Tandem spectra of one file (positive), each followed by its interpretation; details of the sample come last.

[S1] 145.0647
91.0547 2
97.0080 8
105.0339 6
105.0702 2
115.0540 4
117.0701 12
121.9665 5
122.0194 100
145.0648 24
The ion is C10H9O+. A better scan would help confirm this. Some main peaks are unassigned, so the spectrum may be mixed. Retention time: 195 s.

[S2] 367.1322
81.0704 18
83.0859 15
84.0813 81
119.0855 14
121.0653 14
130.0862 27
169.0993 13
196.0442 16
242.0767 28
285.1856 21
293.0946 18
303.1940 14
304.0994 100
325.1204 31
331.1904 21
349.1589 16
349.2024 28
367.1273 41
Small ions: 130.0862 C6H12NO2+, 121.0653 C8H9O+, 119.0855 C9H11+, 84.0813 C5H10N+, 83.0859 C6H11+, 81.0704 C6H9+. No formula scored well. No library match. Retention time: 195 s.

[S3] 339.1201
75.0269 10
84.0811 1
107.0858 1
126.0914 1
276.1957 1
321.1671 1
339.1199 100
The ion is C18H20NaO5+. This ion alone may not settle the call. Retention time: 195 s.

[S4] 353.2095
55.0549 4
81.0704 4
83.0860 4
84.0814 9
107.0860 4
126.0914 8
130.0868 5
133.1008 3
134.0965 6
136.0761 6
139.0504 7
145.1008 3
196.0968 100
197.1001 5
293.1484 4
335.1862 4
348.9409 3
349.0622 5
Best ion formula, uncertain: C21H30NaO3+. This ion alone may not settle the call. Some main peaks are unassigned, so the spectrum may be mixed. Retention time: 196 s.

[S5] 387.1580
72.0814 4
83.0857 2
95.0858 3
126.0913 4 (C7H12NO+)
164.9569 2
171.1170 2
180.1018 100 (C10H14NO2+)
181.1055 6
193.0493 4 (C10H9O4+)
209.0441 3
220.1322 4
225.1637 3
237.1590 2
351.2336 3
365.1393 4
369.0619 3
369.2410 6
Best ion formula, uncertain: C17H27N2O6S+. A better scan would help confirm this. Retention time: 197 s.
Chance of each structure for C17H26N2O6S [M+H]+: Cc1ccc(S(=O)(=O)NCC2OC(CO)C(O)C2N2CCOCC2)cc1 (0.17); not listed (0.83)

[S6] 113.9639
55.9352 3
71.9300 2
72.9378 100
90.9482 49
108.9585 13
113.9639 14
Probably not a sample metabolite as such: iron adduct ion, FeC2H4NO+. Retention time: 197 s.

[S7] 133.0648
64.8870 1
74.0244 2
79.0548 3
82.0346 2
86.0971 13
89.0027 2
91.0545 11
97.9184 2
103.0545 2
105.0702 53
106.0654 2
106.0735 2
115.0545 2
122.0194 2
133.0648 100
Neutral losses: CO to 105.0702, C2H2O to 91.0545. Small ions: 105.0702 C8H9+, 91.0545 C7H7+, 86.0971 C5H12N+, 79.0548 C6H7+. No formula scored well. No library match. Retention time: 197 s.

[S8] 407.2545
81.0706 7 (C6H9+)
84.0812 16 (C5H10N+)
128.0707 71 (C6H10NO2+)
129.1026 12 (C6H13N2O+)
147.0803 8 (C10H11O+)
149.0962 68 (C10H13O+)
165.0907 32 (C10H13O2+)
201.1272 9 (C14H17O+)
215.1427 15 (C15H19O+)
227.1423 10
243.1382 19 (C16H19O2+)
243.1708 8 (C12H23N2O3+)
245.1534 42 (C16H21O2+)
261.1488 10 (C16H21O3+)
389.1942 16
389.2422 100
390.2464 11
407.2525 31 (C22H35N2O5+ precursor)
Ion C22H35N2O5+, likely [M+H]+ of C22H34N2O5; structure open. Retention time: 198 s.
Chance of each structure for C22H34N2O5 [M+H]+: Cc1c(C)c2c(c(C)c1O)CCC(C)(CCC(=O)NC(CCCCN)C(=O)O)O2 (in silico) (0.08); Cc1c(C)c2c(c(C)c1O)CCC(C)(CCC(=O)NCCCCC(N)C(=O)O)O2 (in silico) (0.07); not listed (0.85)

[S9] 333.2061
93.0703 13 (C7H9+)
95.0860 15 (C7H11+)
107.0859 21 (C8H11+)
109.1014 16 (C8H13+)
119.0856 17 (C9H11+)
121.1013 17 (C9H13+)
131.0852 13 (C10H11+)
133.1011 12 (C10H13+)
145.1018 13 (C11H13+)
147.1166 16 (C11H15+)
164.1071 13
199.1483 13 (C15H19+)
251.1802 14 (C19H23+ (loss of CH6O4))
269.1901 36 (C19H25O+ (loss of CH2O2 + H2O))
287.2009 30 (C19H27O2+ (loss of CH2O2))
297.1848 14 (C20H25O2+ (loss of 2 H2O))
315.1950 49 (C20H27O3+ (loss of H2O))
333.2064 100 (C20H29O4+ precursor)
Ion C20H29O4+, likely [M+H]+ of C20H28O4; structure open. Retention time: 198 s.

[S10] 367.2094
79.0547 5 (C6H7+)
83.0862 6 (C6H11+)
93.0698 7 (C7H9+)
95.0862 6 (C7H11+)
105.0703 8 (C8H9+)
131.0865 5 (C10H11+)
131.1311 5
134.0967 7
173.0951 6
197.1327 7 (C15H17+)
216.2059 6
275.7721 5
349.1588 5
349.2000 8 (C18H30NaO5+ (loss of H2O))
367.2091 100 (C18H32NaO6+ precursor)
Best ion formula, uncertain: C18H32NaO6+. A better scan would help confirm this. Retention time: 198 s.
Chance of each structure for C18H32O6 [M+Na]+: FA 18:2+4O, CCC(O)C1CC(O)C(C=CC(O)CCCCCCCC(=O)O)O1 (0.15); delta14-10-PhytoF, CCC(O)C=CC1OC(C(O)CCCCCCCC(=O)O)CC1O (0.04); not listed (0.81)

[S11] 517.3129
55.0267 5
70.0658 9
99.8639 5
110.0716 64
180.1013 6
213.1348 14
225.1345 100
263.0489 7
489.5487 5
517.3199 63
Small ions: 110.0716 C5H8N3+, 70.0658 C4H8N+. No formula scored well. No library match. Retention time: 199 s.

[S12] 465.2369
86.0970 12 (C5H12N+)
155.1915 2
219.8971 2
307.1845 2
348.2896 2
352.7907 2
465.2357 100 (C25H34N2NaO5+ precursor)
Ion C25H34N2NaO5+, likely [M+Na]+ of C25H34N2O5; structure open. This ion alone may not settle the call. Retention time: 199 s.

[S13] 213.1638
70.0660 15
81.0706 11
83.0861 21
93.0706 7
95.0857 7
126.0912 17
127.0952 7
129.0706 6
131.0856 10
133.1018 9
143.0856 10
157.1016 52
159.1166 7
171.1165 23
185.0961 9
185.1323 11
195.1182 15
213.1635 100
Neutral losses: C2H4 to 185.1323, C3H6 to 171.1165, C4H8 to 157.1016. Small ions: 171.1165 C13H15+, 159.1166 C12H15+, 157.1016 C12H13+, 143.0856 C11H11+, 133.1018 C10H13+, 131.0856 C10H11+, 129.0706 C10H9+, 95.0857 C7H11+, 93.0706 C7H9+, 83.0861 C6H11+, 81.0706 C6H9+. No formula scored well. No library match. Retention time: 199 s.

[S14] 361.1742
86.0967 1
93.0705 1
95.0860 1
107.0495 1
119.0858 1
121.0648 3 (C8H9O+)
148.0734 5 (C7H11NNaO+)
149.1440 1
204.0632 54 (C9H11NNaO3+)
205.0668 4
207.1152 2
288.1208 3 (C14H19NNaO4+ (loss of C3H7NO))
343.1565 3
361.1730 100 (C17H26N2NaO5+ precursor)
Best ion formula, uncertain: C17H26N2NaO5+. A better scan would help confirm this. Retention time: 199 s.

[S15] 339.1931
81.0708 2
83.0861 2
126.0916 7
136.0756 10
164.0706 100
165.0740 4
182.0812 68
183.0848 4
The ion is C20H28NaO3+. This ion alone may not settle the call. Some main peaks are unassigned, so the spectrum may be mixed. Retention time: 200 s.

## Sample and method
Sample origin: Rattus norvegicus
MS platform: Q Exactive
This injection: treatment: prebiotic diet (GOS and polydextrose); time: time point 2; material: feces; strain: Sprague Dawley; method: C18 reverse phase, positive mode, Q Exactive; latitude and longitude as deposited: 42.06 N, 87.67 W; extract: methanol-water methanol-water (1:1)
Data set: ONR Primary - Stool and Plasma
MassIVE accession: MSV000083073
